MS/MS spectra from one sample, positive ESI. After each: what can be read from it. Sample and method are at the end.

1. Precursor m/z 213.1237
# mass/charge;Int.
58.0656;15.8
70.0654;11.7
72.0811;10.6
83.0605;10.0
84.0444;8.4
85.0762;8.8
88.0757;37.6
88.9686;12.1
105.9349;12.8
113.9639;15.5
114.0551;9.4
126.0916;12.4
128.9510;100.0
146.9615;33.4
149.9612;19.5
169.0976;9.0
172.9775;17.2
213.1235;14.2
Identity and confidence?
The ion is C10H17N2O3+. This scan alone may not settle the call. Much of the strong signal is not assigned to this ion. Eluted at 0.4 min.

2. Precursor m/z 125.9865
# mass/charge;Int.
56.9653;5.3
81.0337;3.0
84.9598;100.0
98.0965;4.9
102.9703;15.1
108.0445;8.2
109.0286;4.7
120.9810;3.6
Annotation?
Likely calcium adduct ion: CaC3H4NO2+. (p = 0.65). Eluted at 0.4 min.

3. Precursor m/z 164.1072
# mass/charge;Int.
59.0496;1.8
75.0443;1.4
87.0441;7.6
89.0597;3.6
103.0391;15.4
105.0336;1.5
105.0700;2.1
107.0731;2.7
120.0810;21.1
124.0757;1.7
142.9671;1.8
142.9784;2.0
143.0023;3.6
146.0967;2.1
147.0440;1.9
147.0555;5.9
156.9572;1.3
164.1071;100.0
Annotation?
Ion C10H14NO+, likely [M+H]+ of C10H13NO; structure open. Eluted at 0.4 min.

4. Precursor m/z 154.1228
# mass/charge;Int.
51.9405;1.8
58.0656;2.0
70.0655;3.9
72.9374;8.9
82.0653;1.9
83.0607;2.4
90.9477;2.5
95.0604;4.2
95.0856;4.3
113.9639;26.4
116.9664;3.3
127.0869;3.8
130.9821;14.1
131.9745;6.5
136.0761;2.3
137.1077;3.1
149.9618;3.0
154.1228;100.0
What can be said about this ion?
Ion formula probably C9H16NO+. Eluted at 0.4 min.

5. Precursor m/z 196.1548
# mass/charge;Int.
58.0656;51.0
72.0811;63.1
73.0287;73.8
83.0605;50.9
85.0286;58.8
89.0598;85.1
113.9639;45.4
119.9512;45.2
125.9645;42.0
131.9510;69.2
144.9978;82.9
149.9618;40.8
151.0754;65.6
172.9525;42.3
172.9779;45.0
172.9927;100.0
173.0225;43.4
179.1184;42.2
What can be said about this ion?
Ion formula probably C8H22NO4+. The call may need more than this one scan. Much of the strong signal is not assigned to this ion. Eluted at 0.4 min.

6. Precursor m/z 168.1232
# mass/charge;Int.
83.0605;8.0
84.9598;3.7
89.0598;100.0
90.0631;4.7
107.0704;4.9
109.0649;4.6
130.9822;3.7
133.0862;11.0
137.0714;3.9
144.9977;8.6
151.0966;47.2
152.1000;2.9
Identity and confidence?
[M+NH4]+ of C6H14O4; best candidate, uncertain: Triethylene glycol, OCCOCCOCCO. Class: Organooxygen compounds. (p = 0.69). Eluted at 0.4 min.
Possible structures for C6H14O4 [M+NH4]+ (probability): Triethylene glycol, OCCOCCOCCO (0.69) | other (0.31)
Peaks: 151.0966 C6H15O4+ (NH3 lost) | 133.0862 C6H13O3+ (H2O + NH3 lost) | 107.0704 C4H11O3+ (C2H7NO lost) | 89.0598 C4H9O2+ (C2H9NO2 lost)

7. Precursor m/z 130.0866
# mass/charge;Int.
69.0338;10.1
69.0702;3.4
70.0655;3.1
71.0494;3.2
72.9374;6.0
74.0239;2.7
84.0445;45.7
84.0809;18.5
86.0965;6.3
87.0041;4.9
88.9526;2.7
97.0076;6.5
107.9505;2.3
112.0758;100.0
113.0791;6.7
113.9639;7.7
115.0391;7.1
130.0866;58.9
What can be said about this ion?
Ion C6H12NO2+, likely [M+H]+ of C6H11NO2; structure open. (p = 0.89). Eluted at 0.4 min.
Possible structures for C6H11NO2 [M+H]+ (probability): 1-(2-Hydroxyethyl)pyrrolidin-2-one, O=C1CCCN1CCO (0.47) | other (0.53)
Peaks: 130.0866 C6H12NO2+ precursor | 112.0758 C6H10NO+ (H2O lost) | 86.0965 C5H12N+ (CO2 lost) | 84.0809 C5H10N+ (CH2O2 lost) | 84.0445 C4H6NO+ (C2H6O lost) | 69.0338 C4H5O+ (C2H7NO lost)

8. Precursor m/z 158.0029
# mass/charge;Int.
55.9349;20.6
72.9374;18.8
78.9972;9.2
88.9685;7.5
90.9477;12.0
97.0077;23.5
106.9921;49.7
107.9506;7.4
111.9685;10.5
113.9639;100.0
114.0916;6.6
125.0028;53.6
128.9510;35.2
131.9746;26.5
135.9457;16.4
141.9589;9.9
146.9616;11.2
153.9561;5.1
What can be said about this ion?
Likely iron adduct ion: FeC5H10O2+. This scan alone may not settle the call. (p = 0.95). Eluted at 0.4 min.

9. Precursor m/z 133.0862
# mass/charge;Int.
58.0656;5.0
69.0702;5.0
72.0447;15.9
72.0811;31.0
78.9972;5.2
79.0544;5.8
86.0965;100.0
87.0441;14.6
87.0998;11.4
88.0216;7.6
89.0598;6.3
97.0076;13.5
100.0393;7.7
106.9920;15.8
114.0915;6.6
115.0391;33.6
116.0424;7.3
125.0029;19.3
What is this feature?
Losses from the precursor: C2H6O to 87.0441. Low-mass fragments fit 89.0598 C4H9O2+, 87.0441 C4H7O2+, 72.0811 C4H10N+, 72.0447 C3H6NO+, 69.0702 C5H9+, 58.0656 C3H8N+. Eluted at 0.4 min.

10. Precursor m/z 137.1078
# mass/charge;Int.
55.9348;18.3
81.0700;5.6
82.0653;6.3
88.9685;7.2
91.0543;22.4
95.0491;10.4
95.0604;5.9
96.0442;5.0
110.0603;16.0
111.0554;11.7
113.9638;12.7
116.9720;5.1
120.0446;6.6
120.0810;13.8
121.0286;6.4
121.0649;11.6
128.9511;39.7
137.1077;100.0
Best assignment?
Losses from the precursor: NH3 to 120.0810, C3H6 to 95.0604. Low-mass fragments fit 120.0810 C8H10N+, 95.0604 C5H7N2+, 91.0543 C7H7+, 82.0653 C5H8N+, 81.0700 C6H9+. Often a marker: 120.0810 (phenylalanine immonium), 91.0543 (benzyl or tropylium); isomers are possible. Eluted at 0.4 min.

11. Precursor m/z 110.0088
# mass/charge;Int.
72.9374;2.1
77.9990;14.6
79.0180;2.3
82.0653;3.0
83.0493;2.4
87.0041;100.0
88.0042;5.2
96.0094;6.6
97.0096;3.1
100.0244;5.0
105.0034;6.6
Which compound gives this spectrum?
Likely magnesium adduct ion: MgC3H4NO2+. (p = 0.94). Eluted at 0.4 min.

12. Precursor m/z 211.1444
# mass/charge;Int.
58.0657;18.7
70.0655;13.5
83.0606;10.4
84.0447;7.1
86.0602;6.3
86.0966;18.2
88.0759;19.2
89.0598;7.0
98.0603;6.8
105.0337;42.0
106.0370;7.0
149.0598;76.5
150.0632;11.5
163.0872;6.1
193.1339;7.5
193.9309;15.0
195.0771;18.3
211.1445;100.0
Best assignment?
Ion formula probably C11H19N2O2+. (p = 0.87). Eluted at 0.4 min.
Peaks: 211.1445 C11H19N2O2+ precursor | 193.1339 C11H17N2O+ (H2O lost) | 163.0872 C9H11N2O+ (C2H8O lost) | 105.0337 C7H5O+ | 98.0603 C5H8NO+ | 88.0759 C4H10NO+ | 86.0966 C5H12N+ | 86.0602 C4H8NO+ | 84.0447 C4H6NO+ | 83.0606 C4H7N2+ | 70.0655 C4H8N+ | 58.0657 C3H8N+

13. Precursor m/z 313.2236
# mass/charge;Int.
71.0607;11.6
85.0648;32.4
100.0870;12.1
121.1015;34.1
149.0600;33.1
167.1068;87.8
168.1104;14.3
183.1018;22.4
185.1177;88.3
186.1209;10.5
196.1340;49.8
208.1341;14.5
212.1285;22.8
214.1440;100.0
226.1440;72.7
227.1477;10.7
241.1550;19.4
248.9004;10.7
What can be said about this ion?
Candidate ion formulas, none certain: C15H29N4O3+ (82% of fragment height). Low-mass fragments fit 121.1015 C9H13+, 100.0870 C4H10N3+, 71.0607 C3H7N2+. Eluted at 0.4 min.

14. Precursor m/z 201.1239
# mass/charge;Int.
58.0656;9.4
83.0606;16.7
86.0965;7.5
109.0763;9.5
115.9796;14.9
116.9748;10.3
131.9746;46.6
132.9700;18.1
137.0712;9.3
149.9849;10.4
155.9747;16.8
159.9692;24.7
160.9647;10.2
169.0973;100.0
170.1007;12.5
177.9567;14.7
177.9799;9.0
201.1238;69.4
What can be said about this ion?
The ion is C9H17N2O3+. This scan alone may not settle the call. Eluted at 0.4 min.

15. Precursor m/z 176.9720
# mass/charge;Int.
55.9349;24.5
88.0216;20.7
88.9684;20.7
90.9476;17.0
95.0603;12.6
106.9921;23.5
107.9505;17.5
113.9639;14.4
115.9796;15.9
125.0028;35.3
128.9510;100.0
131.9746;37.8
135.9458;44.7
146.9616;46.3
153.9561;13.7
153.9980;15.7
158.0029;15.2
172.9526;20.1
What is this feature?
Likely inorganic or metal-containing ion. (p = 0.80). Eluted at 0.5 min.

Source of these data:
Run details: blank injection
MassIVE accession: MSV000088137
